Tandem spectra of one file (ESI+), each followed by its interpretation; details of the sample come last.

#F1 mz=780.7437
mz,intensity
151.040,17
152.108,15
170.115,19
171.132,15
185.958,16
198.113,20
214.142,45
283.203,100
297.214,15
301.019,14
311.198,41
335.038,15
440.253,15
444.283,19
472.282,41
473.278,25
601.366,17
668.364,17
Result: Best ion formula, uncertain: C49H98NO5+. RT = 5.8 min

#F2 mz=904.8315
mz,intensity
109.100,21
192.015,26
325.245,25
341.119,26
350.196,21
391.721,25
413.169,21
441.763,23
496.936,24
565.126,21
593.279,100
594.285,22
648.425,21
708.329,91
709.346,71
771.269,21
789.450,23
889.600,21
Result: Best ion formula, uncertain: C57H110NO6+. RT = 7.9 min

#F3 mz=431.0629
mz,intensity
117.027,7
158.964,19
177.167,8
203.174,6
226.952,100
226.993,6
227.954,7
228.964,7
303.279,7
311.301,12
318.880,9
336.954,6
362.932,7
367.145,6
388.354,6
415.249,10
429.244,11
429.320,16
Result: Reads as inorganic or metal-containing ion. Estimated probability 0.80. RT = 10.7 min

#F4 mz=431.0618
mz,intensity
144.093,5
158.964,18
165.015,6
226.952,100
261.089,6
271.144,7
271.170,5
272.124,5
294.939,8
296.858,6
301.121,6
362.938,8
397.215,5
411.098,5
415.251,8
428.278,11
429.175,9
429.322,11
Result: Reads as inorganic or metal-containing ion. This scan alone may not settle the call. Estimated probability 0.76. RT = 10.7 min

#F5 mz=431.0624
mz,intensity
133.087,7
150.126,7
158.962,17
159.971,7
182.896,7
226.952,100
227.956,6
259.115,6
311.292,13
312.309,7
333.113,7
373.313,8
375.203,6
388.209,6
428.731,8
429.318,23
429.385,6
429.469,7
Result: Reads as inorganic or metal-containing ion. This scan alone may not settle the call. Estimated probability 0.76. RT = 10.8 min

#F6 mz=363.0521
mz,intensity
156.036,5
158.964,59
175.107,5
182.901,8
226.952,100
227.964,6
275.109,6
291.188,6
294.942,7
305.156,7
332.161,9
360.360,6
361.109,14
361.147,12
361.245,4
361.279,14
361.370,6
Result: Reads as inorganic or metal-containing ion. Estimated probability 0.80. RT = 10.8 min

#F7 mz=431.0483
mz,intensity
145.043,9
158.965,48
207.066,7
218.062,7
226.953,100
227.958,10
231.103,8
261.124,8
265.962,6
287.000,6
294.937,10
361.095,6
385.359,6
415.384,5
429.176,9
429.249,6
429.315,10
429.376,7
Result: Reads as inorganic or metal-containing ion. Estimated probability 0.80. RT = 11.8 min

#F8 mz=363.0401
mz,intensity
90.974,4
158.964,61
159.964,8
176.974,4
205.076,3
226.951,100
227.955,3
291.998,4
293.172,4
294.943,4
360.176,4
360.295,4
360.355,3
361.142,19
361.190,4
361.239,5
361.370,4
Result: Reads as inorganic or metal-containing ion. Estimated probability 0.80. RT = 11.9 min

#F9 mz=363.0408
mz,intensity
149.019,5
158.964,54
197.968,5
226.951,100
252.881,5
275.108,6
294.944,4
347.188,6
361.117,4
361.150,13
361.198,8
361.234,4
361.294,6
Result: Reads as inorganic or metal-containing ion. Estimated probability 0.80. RT = 12.4 min

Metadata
Sample origin: Cyanobacteria
Instrument: maXis
Preparation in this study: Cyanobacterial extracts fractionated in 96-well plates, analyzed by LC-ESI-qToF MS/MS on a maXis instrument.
Method: LC-ESI-qToF MS/MS, maXis
Data set: Cyanobacteria
